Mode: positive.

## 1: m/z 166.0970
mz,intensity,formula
124.087,100,C6H10N3+ (loss of C2H2O)
166.098,83,C8H12N3O+ precursor
83.059,18,C4H7N2+ (loss of C4H5NO)
148.090,13,
123.068,9,
125.075,9,
126.072,9,
150.079,9,
80.946,8,
149.106,8,
136.096,5,
Annotation: Likely formula C8H11N3O ([M+H]+, ion C8H12N3O+). Elutes at 13.3 min.
Chance of each structure for C8H11N3O [M+H]+: CC(=O)Nc1ccc(C)c(N)n1 (in silico): 0.08; CC(=O)Nc1cc(C)cc(N)n1 (in silico): 0.04; CC(=O)Nc1nc(N)ccc1C (in silico): 0.03; not listed: 0.85

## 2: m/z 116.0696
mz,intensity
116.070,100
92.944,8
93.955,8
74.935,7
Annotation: The ion is C5H10NO2+. This scan alone may not settle the call. Elutes at 13.5 min.

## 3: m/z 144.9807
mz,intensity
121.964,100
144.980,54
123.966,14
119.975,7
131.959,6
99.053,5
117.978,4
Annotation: Likely inorganic or metal-containing ion. Elutes at 13.5 min.

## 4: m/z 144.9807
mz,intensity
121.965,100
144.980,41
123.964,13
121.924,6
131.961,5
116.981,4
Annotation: Likely inorganic or metal-containing ion. Elutes at 13.6 min.

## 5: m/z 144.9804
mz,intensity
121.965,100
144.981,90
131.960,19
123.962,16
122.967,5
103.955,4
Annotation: Likely inorganic or metal-containing ion. Elutes at 13.6 min.

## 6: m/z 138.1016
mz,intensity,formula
138.102,100,C7H12N3+ precursor
96.056,6,C4H6N3+ (loss of C3H6)
116.971,5,
Annotation: Likely formula C7H11N3 ([M+H]+, ion C7H12N3+). This scan alone may not settle the call. Elutes at 13.7 min.
Chance of each structure for C7H11N3 [M+H]+: Isaxonine, CC(C)Nc1ncccn1: 0.22; 2-methyl-5-(methylideneamino)-2,3-dihydropyridin-4-amine, C=NC1=C(N)CC(C)N=C1: 0.06; not listed: 0.72

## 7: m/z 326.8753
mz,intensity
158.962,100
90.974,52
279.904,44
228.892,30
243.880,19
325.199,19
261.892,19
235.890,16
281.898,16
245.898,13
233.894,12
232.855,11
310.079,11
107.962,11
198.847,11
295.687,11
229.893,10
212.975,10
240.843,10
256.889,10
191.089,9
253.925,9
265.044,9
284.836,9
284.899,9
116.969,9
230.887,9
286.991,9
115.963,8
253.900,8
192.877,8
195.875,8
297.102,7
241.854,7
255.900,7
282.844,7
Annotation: Likely inorganic or metal-containing ion. This scan alone may not settle the call. Elutes at 13.7 min.

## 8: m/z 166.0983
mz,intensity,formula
166.097,100,C8H12N3O+ precursor
124.086,37,C6H10N3+ (loss of C2H2O)
148.086,31,C8H10N3+ (loss of H2O)
83.059,18,C4H7N2+ (loss of C4H5NO)
149.088,13,
92.975,10,
125.075,9,
95.034,9,
127.051,7,
80.948,6,
149.073,6,
121.972,5,
Annotation: Likely formula C8H11N3O ([M+H]+, ion C8H12N3O+). This scan alone may not settle the call. Elutes at 13.8 min.
Chance of each structure for C8H11N3O [M+H]+: N-(2,5-dimethylpyrimidin-4-yl)acetamide, CC(=O)Nc1nc(C)ncc1C (in silico): 0.07; CC(=O)Nc1cnc(C)nc1C (in silico): 0.03; CC(=O)Nc1nc(C)cnc1C (in silico): 0.03; not listed: 0.87

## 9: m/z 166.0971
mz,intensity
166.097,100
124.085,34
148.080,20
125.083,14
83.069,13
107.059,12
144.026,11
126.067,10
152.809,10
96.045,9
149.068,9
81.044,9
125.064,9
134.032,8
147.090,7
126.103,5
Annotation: The ion is C8H12N3O+. This scan alone may not settle the call. Elutes at 13.9 min.

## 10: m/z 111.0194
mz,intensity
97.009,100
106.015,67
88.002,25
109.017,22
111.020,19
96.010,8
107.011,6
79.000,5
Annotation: Tentative composition C2H8O3P+. This scan alone may not settle the call. Elutes at 13.9 min.

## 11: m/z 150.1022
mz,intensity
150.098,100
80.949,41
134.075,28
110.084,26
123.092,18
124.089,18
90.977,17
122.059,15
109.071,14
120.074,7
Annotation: Losses from the precursor: HCN to 123.092. Low-mass fragments fit 123.092 C7H11N2+. Elutes at 13.9 min.

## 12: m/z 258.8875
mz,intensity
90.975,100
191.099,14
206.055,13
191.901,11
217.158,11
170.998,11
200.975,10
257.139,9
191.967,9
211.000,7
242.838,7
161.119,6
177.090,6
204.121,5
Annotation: Reads as salt cluster ion (CH5O4Cl2Na3K+). This scan alone may not settle the call. Elutes at 14.0 min.

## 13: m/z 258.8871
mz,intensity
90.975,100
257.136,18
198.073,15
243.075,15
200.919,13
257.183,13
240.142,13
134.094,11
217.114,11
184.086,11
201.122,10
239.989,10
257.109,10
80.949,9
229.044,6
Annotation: Reads as salt cluster ion (CH5O4Cl2Na3K+). This scan alone may not settle the call. Elutes at 14.0 min.

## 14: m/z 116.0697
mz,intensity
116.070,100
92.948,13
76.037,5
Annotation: The ion is C5H10NO2+. This scan alone may not settle the call. Elutes at 14.0 min.

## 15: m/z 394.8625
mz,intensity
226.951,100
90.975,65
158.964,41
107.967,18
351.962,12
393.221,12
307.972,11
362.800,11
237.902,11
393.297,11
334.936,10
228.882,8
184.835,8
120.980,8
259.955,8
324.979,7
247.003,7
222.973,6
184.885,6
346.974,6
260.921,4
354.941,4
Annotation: Likely inorganic or metal-containing ion. Elutes at 14.0 min.

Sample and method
Organism or sample type: Citrus sinensis
Mass spectrometer: maXis 4G
Preparation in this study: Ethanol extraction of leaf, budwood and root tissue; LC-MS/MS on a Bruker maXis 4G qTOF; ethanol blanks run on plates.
Extract: ethanol
Strain: Temple scion
Genotype: rootstock Cleopatra Mandarin
Setting: orchard grove
Disease rating: 3
Material: Leaf
Dataset: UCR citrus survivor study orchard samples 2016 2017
